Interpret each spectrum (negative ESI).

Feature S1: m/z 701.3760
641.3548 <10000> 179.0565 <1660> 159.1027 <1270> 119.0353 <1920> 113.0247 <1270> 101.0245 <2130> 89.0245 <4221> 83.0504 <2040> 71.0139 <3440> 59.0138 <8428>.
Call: Likely CC(C)(CCC(O)C(C)(O)C1CCC2(O)C3=CC(=O)C4CC(O)C(O)CC4(C)C3CCC12C)OC1OC(CO)C(O)C(O)C1O or a close isomer (C33H54O12, [M+CH3COO]-). Class: Steroids and steroid derivatives. Collision energy 27.5.
Fragment ions: 641.3548: C33H53O12- (loss of C2H4O2); 179.0565: C6H11O6-; 159.1027: C8H15O3-; 119.0353: C4H7O4-; 113.0247: C5H5O3-; 101.0245: C4H5O3-; 89.0245: C3H5O3-; 83.0504: C5H7O-; 71.0139: C3H3O2-; 59.0138: C2H3O2-

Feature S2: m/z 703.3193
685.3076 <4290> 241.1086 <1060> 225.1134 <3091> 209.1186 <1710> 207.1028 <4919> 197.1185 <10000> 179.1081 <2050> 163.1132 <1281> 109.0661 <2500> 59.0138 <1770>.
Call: Ion C33H51O16-, likely [M-H]- of C33H52O16; structure open. Collision energy 27.5.
Fragment ions: 685.3076: C33H49O15- (loss of H2O); 241.1086: C12H17O5-; 225.1134: C12H17O4-; 209.1186: C12H17O3-; 207.1028: C12H15O3-; 197.1185: C11H17O3-; 179.1081: C11H15O2-; 163.1132: C11H15O-; 109.0661: C7H9O-; 59.0138: C2H3O2-

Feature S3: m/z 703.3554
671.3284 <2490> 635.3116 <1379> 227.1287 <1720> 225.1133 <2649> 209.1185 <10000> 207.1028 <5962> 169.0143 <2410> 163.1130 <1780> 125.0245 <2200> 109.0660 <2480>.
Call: Tentative composition C34H55O15-. Collision energy 27.5.
Fragment ions: 671.3284: C33H51O14- (loss of CH4O); 227.1287: C12H19O4-; 225.1133: C12H17O4-; 209.1185: C12H17O3-; 207.1028: C12H15O3-; 169.0143: C7H5O5-; 163.1130: C11H15O-; 125.0245: C6H5O3-; 109.0660: C7H9O-

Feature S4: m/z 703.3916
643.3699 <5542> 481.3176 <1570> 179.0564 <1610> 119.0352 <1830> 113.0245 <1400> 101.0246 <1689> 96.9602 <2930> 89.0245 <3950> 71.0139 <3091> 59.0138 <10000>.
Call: Ion C35H59O14-, likely [M+CH3COO]- of C33H56O12; structure open. Class: Steroids and steroid derivatives. Collision energy 27.5.
Fragment ions: 643.3699: C33H55O12- (loss of C2H4O2); 481.3176: C27H45O7-; 179.0564: C6H11O6-; 119.0352: C4H7O4-; 113.0245: C5H5O3-; 101.0246: C4H5O3-; 89.0245: C3H5O3-; 71.0139: C3H3O2-; 59.0138: C2H3O2-

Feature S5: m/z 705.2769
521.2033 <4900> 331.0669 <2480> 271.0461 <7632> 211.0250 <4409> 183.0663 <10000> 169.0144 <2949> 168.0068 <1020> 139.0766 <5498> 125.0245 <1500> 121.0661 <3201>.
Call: Tentative composition C35H45O15-. Collision energy 27.5.
Fragment ions: 521.2033: C26H33O11- (loss of C9H12O4); 331.0669: C13H15O10-; 271.0461: C11H11O8-; 211.0250: C9H7O6-; 183.0663: C9H11O4-; 169.0144: C7H5O5-; 168.0068: C7H4O5-•; 139.0766: C8H11O2-; 125.0245: C6H5O3-; 121.0661: C8H9O-

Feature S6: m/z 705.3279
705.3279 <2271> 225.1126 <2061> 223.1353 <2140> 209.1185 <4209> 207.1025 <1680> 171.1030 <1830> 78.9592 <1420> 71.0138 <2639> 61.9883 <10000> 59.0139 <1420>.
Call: Small ions: 171.1030 C9H15O3-, 71.0138 C3H3O2-, 59.0139 C2H3O2-. Collision energy 27.5.

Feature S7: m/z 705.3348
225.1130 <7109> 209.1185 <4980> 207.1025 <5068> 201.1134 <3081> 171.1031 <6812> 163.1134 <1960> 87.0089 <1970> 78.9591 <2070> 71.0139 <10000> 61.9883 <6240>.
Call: Small ions: 171.1031 C9H15O3-, 163.1134 C11H15O-, 87.0089 C3H3O3-, 71.0139 C3H3O2-. Collision energy 27.5.

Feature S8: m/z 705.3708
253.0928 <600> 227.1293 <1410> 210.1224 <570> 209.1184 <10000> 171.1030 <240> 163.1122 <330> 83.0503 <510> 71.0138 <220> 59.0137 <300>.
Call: Tentative composition C34H57O15-. Collision energy 27.5.
Fragment ions: 253.0928: C9H17O8-; 227.1293: C12H19O4-; 209.1184: C12H17O3-; 83.0503: C5H7O-

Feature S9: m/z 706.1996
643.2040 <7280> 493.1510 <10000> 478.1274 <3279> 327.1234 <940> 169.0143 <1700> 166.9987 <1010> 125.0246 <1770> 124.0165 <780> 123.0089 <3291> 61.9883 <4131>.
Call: Formula candidates: C32H36NO17- 0.58. Assuming C32H36NO17-: peaks explained: 493.1510 C27H25O9-, 327.1234 C19H19O5-, 169.0143 C7H5O5-, 125.0246 C6H5O3-. Collision energy 27.5.

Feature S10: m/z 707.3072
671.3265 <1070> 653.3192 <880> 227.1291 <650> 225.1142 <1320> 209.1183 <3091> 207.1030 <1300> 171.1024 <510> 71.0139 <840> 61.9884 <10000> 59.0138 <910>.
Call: Small ions: 71.0139 C3H3O2-, 59.0138 C2H3O2-. Collision energy 27.5.

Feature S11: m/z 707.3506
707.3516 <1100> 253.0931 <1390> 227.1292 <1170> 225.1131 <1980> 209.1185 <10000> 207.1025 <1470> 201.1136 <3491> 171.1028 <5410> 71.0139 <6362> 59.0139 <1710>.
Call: Ion C33H55O16-, likely [M-H]- of C33H56O16; structure open. Collision energy 27.5.
Fragment ions: 707.3516: C33H55O16- precursor; 253.0931: C9H17O8-; 227.1292: C12H19O4-; 225.1131: C12H17O4-; 209.1185: C12H17O3-; 207.1025: C12H15O3-; 201.1136: C10H17O4-; 171.1028: C9H15O3-; 71.0139: C3H3O2-; 59.0139: C2H3O2-

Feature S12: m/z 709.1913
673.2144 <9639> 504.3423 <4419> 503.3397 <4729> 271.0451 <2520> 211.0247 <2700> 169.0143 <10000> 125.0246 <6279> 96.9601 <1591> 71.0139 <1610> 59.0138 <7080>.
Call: Tentative composition C33H38ClO15-. Collision energy 27.5.
Fragment ions: 673.2144: C33H37O15- (loss of HCl); 211.0247: C9H7O6-; 169.0143: C7H5O5-; 125.0246: C6H5O3-; 71.0139: C3H3O2-; 59.0138: C2H3O2-

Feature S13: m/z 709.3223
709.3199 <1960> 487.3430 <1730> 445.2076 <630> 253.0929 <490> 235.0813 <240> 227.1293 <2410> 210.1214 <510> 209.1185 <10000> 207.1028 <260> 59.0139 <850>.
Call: Tentatively the lipid MGDG 24:4;O4 (C33H54O14, [M+Cl]-). Collision energy 27.5.
Fragment ions: 709.3199: C33H54ClO14- precursor; 487.3430: C30H47O5-; 445.2076: C21H33O10-; 253.0929: C9H17O8-; 227.1293: C12H19O4-; 209.1185: C12H17O3-; 59.0139: C2H3O2-

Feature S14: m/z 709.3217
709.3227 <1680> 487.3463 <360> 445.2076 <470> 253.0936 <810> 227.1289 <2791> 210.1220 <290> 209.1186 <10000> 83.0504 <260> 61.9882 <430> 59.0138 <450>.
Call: Tentatively the lipid MGDG 24:4;O4 (C33H54O14, [M+Cl]-). Collision energy 27.5.
Fragment ions: 709.3227: C33H54ClO14- precursor; 445.2076: C21H33O10-; 253.0936: C9H17O8-; 227.1289: C12H19O4-; 209.1186: C12H17O3-; 59.0138: C2H3O2-

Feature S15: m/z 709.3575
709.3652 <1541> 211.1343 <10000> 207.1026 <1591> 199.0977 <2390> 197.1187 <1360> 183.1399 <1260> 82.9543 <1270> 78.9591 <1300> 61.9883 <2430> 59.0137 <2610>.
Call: Small ions: 59.0137 C2H3O2-. Collision energy 27.5.

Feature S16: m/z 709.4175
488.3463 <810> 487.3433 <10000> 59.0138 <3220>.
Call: Tentatively Rosamultin, CC1CCC2(C(=O)OC3OC(CO)C(O)C(O)C3O)CCC3(C)C(=CCC4C5(C)CC(O)C(O)C(C)(C)C5CCC43C)C2C1(C)O or a related isomer (C36H58O10, [M+CH3COO]-). Class: Prenol lipids. Collision energy 27.5.
Fragment ions: 487.3433: C30H47O5-; 59.0138: C2H3O2-
Chance of each structure for C36H58O10 [M+CH3COO]-: Pedunculoside, CC1CCC2(C(=O)OC3OC(CO)C(O)C(O)C3O)CCC3(C)C(=CCC4C5(C)CCC(O)C(C)(CO)C5CCC43C)C2C1(C)O 0.19; Arjunglucoside II, CC1(C)CCC2(C(=O)OC3OC(CO)C(O)C(O)C3O)CCC3(C)C(=CCC4C5(C)CC(O)C(O)C(C)(CO)C5CCC43C)C2C1 0.17; Rosamultin, CC1CCC2(C(=O)OC3OC(CO)C(O)C(O)C3O)CCC3(C)C(=CCC4C5(C)CC(O)C(O)C(C)(C)C5CCC43C)C2C1(C)O 0.09; CC1(C)CCC2(C(=O)OC3OC(CO)C(O)C(O)C3O)CCC3(C)C(=CCC4C5(C)CC(O)C(O)C(C)(C)C5CCC43C)C2C1O 0.06; CC1(C)CCC2(C(=O)OC3OC(CO)C(O)C(O)C3O)CCC3(C)C(=CCC4C5(C)CCC(O)C(C)(CO)C5CCC43C)C2C1O 0.03; not listed 0.46

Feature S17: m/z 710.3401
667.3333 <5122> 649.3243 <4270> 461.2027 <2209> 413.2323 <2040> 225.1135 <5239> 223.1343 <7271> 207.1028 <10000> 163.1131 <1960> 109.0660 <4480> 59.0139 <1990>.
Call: Losses from the precursor: HNCO to 667.3333. Formula candidates: C35H52NO14- 0.64. Assuming C35H52NO14-: peaks explained: 667.3333 C34H51O13-, 649.3243 C34H49O12-, 461.2027 C21H33O11-, 413.2323 C25H33O5-, 225.1135 C12H17O4-, 223.1343 C13H19O3-, 207.1028 C12H15O3-, 163.1131 C11H15O-, 109.0660 C7H9O-, 59.0139 C2H3O2-. Collision energy 27.5.

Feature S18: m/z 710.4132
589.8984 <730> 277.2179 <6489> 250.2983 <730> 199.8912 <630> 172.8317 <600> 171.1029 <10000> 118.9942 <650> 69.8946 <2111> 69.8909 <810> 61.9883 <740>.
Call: Small ions: 171.1029 C9H15O3-. Formula candidates: C37H60NO12- 0.48. Collision energy 27.5.

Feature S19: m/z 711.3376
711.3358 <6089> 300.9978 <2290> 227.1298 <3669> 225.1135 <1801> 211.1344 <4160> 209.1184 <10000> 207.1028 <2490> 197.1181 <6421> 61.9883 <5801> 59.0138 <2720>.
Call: Small ions: 59.0138 C2H3O2-. Collision energy 27.5.

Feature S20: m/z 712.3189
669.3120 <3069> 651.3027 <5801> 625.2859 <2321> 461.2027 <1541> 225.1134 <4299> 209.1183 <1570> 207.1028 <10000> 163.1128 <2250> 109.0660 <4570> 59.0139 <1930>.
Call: Losses from the precursor: HNCO to 669.3120. Formula candidates: C34H50NO15- 0.81. Assuming C34H50NO15-: assigned ions: 669.3120 C33H49O14-, 651.3027 C33H47O13-, 625.2859 C31H45O13-, 461.2027 C21H33O11-, 225.1134 C12H17O4-, 209.1183 C12H17O3-, 207.1028 C12H15O3-, 163.1128 C11H15O-, 109.0660 C7H9O-, 59.0139 C2H3O2-. Collision energy 27.5.

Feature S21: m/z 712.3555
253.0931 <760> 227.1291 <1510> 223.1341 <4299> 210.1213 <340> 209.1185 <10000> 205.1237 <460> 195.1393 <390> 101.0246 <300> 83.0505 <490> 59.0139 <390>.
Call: Formula candidates: C35H54NO14- 0.72. Assuming C35H54NO14-: fragment formulas: 253.0931 C9H17O8-, 227.1291 C12H19O4-, 223.1341 C13H19O3-, 209.1185 C12H17O3-, 205.1237 C13H17O2-, 83.0505 C5H7O-. Collision energy 27.5.

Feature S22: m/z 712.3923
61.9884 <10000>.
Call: No confident match or formula. Collision energy 27.5.

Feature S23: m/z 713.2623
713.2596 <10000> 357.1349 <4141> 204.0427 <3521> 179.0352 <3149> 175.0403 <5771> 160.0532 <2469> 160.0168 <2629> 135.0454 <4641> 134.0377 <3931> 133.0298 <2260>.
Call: Formula candidates: C28H45N2O19- 0.25; C40H41O12- 0.17. Collision energy 27.5.

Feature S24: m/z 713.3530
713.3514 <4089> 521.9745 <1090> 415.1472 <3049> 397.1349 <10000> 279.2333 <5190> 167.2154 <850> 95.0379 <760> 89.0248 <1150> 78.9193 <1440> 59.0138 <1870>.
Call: Small ions: 89.0248 C3H5O3-, 59.0138 C2H3O2-. Collision energy 27.5.

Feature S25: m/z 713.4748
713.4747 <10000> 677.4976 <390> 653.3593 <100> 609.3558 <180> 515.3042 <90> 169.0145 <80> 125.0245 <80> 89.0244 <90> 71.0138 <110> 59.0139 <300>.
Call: Losses from the precursor: HCl to 677.4976. Small ions: 125.0245 C6H5O3-, 89.0244 C3H5O3-, 71.0138 C3H3O2-, 59.0139 C2H3O2-. Possible markers: 89.0244 (lactate). Collision energy 27.5.

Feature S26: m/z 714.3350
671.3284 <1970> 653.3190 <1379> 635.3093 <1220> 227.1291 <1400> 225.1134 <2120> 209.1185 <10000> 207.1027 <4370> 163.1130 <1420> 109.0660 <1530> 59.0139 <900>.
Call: Losses from the precursor: HNCO to 671.3284. Formula candidates: C34H52NO15- 0.78. Assuming C34H52NO15-: main product ions: 671.3284 C33H51O14-, 653.3190 C33H49O13-, 635.3093 C33H47O12-, 227.1291 C12H19O4-, 225.1134 C12H17O4-, 209.1185 C12H17O3-, 207.1027 C12H15O3-, 163.1130 C11H15O-, 109.0660 C7H9O-, 59.0139 C2H3O2-. Collision energy 27.5.

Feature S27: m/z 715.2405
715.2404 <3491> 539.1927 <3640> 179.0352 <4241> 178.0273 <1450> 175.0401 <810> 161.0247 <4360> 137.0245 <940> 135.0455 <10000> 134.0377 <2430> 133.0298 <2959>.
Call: Ion C39H39O13-, likely [M-H]- of C39H40O13; structure open. Collision energy 27.5.
Fragment ions: 715.2404: C39H39O13- precursor; 539.1927: C29H31O10- (loss of C10H8O3); 179.0352: C9H7O4-; 178.0273: C9H6O4-•; 175.0401: C10H7O3-; 161.0247: C9H5O3-; 137.0245: C7H5O3-; 135.0455: C8H7O2-; 134.0377: C8H6O2-•; 133.0298: C8H5O2-
Chance of each structure for C39H40O13 [M-H]-: Demethylcarolignan E, COc1cc(C=CC(=O)OCCCc2ccc(OC(COC(=O)C=Cc3ccc(O)c(OC)c3)C(O)c3ccc(O)c(OC)c3)c(O)c2)ccc1O 0.20; not listed 0.80

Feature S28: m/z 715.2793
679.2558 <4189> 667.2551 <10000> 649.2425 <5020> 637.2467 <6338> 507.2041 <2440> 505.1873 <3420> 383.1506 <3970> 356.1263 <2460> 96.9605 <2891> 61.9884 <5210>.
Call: Unassigned. Collision energy 27.5.

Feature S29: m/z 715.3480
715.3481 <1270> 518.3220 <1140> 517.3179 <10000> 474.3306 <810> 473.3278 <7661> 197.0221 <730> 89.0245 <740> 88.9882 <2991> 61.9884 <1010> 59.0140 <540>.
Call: Small ions: 89.0245 C3H5O3-, 59.0140 C2H3O2-. Collision energy 27.5.

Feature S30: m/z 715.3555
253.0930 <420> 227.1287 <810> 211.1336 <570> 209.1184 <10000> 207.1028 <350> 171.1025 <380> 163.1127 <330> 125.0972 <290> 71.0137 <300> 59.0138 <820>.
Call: Small ions: 59.0138 C2H3O2-. Formula candidates: C36H51N4O11- 0.09. Collision energy 27.5.

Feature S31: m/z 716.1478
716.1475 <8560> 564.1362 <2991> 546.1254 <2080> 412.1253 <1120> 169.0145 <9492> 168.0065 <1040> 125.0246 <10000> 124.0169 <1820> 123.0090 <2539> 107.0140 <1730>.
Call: Tentative composition C32H30NO18-. Collision energy 27.5.
Fragment ions: 716.1475: C32H30NO18- precursor; 564.1362: C25H26NO14- (loss of C7H4O4); 546.1254: C25H24NO13- (loss of C7H6O5); 412.1253: C18H22NO10-; 169.0145: C7H5O5-; 168.0065: C7H4O5-•; 125.0246: C6H5O3-; 124.0169: C6H4O3-•

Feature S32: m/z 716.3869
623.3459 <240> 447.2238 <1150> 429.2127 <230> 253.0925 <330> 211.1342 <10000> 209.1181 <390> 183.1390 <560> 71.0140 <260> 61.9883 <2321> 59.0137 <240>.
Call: Unassigned. Collision energy 27.5.

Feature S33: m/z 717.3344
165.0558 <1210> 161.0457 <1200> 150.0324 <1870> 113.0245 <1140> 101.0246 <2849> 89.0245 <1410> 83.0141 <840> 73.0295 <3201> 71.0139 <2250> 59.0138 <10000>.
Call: Tentative composition C34H53O16-. Collision energy 27.5.
Fragment ions: 165.0558: C9H9O3-; 161.0457: C6H9O5-; 150.0324: C8H6O3-•; 113.0245: C5H5O3-; 101.0246: C4H5O3-; 89.0245: C3H5O3-; 83.0141: C4H3O2-; 73.0295: C3H5O2-; 71.0139: C3H3O2-; 59.0138: C2H3O2-

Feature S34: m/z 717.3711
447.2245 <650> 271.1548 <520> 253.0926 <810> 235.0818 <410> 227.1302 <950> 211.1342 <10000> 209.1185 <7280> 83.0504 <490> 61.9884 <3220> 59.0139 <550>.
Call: Small ions: 59.0139 C2H3O2-. Formula candidates: C36H53N4O11- 0.11. Collision energy 27.5.

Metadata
Study organism: Stachyurus yunnanensis
Acquired on: Q Exactive
Data set: Reference metabolome of Stachyurus yunnanensis, several tissues, redundant spectra removed
